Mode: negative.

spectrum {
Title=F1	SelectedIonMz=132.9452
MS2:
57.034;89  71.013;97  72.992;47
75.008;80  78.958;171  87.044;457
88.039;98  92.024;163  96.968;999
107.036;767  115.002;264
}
Losses from the precursor: HCl to 96.968. No confident formula. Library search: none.

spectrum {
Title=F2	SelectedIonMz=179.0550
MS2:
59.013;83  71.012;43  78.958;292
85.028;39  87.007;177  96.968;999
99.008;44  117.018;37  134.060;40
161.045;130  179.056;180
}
Composition C6H11O6-; not identified further. Much of the strong signal is not assigned to this ion.

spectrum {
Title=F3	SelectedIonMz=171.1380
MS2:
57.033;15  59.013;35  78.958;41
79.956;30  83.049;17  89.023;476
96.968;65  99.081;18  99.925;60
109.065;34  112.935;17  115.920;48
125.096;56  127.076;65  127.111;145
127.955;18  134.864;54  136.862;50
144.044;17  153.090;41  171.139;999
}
Ion C10H19O2-, likely [M-H]- of C10H20O2; structure open.

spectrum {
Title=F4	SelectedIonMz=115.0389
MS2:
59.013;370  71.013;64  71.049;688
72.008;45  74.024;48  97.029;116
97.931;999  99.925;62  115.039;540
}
Ion C5H7O3-, likely [M-H]- of C5H8O3; structure open.
Peak formulas, by exact mass: 115.039: C5H7O3- (precursor); 97.029: C5H5O2-; 71.049: C4H7O-; 71.013: C3H3O2-; 59.013: C2H3O2-
Ranked candidates for C5H8O3 [M-H]-: 5-oxopentanoate, O=CCCCC(=O)O: 0.46; 6-hydroxyoxan-2-one, O=C1CCCC(O)O1: 0.03; something else: 0.51

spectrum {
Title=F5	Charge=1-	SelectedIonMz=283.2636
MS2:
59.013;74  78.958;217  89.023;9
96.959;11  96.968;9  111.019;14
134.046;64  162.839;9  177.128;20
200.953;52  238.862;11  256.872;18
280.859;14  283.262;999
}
Ion C18H35O2-, likely [M-H]- of C18H36O2; structure open.

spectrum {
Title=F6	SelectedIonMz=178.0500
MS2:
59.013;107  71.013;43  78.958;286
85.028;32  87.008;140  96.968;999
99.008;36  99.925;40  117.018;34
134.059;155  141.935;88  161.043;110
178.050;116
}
Ion C9H8NO3-, likely [M-H]- of C9H9NO3; structure open. Much of the strong signal is not assigned to this ion.

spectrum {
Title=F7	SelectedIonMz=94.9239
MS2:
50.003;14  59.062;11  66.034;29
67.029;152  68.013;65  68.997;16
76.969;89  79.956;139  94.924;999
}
No confident formula. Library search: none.

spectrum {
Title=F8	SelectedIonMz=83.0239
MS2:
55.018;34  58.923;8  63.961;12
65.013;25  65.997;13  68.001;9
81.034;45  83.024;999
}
Ion C3H3N2O-, likely [M-H]- of C3H4N2O; structure open.

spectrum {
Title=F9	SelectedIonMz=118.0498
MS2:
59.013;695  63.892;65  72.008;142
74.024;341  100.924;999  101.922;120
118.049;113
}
Ion C4H8NO3-, likely [M-H]- of C4H9NO3; structure open.
Peak formulas, by exact mass: 118.049: C4H8NO3- (precursor); 74.024: C2H4NO2-; 72.008: C2H2NO2-; 59.013: C2H3O2-
Ranked candidates for C4H9NO3 [M-H]-: threonine, CC(O)C(N)C(=O)O: 0.44; 2,3-dihydroxybutanamide, CC(O)C(O)C(N)=O: 0.08; .gamma.-Amino-.beta.-hydroxybutyric acid, NCC(O)CC(=O)O: 0.05; something else: 0.43

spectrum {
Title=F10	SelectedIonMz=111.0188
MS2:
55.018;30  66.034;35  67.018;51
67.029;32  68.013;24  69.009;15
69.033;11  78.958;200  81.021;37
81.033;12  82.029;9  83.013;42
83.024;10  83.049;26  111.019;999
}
Ion C4H3N2O2-, likely [M-H]- of C4H4N2O2; structure open.

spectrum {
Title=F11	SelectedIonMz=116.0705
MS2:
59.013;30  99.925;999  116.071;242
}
Composition C5H10NO2-; not identified further. Much of the strong signal is not assigned to this ion.

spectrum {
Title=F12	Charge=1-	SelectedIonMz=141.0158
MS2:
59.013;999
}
Ion formula probably C4H6NaO4-. This ion alone may not settle the call.
Peak formulas, by exact mass: 59.013: C2H3O2-

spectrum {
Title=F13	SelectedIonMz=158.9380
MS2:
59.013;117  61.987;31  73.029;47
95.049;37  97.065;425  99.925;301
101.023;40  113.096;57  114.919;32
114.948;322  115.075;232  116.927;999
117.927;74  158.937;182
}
Probably not a sample metabolite as such: iron adduct ion, FeC3H3O4-.

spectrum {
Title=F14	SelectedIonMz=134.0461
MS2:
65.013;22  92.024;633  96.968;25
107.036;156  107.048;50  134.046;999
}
Ion formula probably C4H8NO4-. This ion alone may not settle the call.

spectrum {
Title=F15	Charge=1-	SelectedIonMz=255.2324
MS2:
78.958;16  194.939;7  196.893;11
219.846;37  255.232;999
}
Ion formula probably C16H31O2-. A better scan would help confirm this.

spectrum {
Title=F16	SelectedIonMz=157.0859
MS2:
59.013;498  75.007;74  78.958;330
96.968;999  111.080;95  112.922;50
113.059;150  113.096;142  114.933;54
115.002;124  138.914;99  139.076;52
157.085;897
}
Composition C8H13O3-; not identified further.

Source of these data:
Organism listed for the study: Rattus norvegicus
Mass spectrometer: Thermo Q Exactive HF-X Orbitrap
Method: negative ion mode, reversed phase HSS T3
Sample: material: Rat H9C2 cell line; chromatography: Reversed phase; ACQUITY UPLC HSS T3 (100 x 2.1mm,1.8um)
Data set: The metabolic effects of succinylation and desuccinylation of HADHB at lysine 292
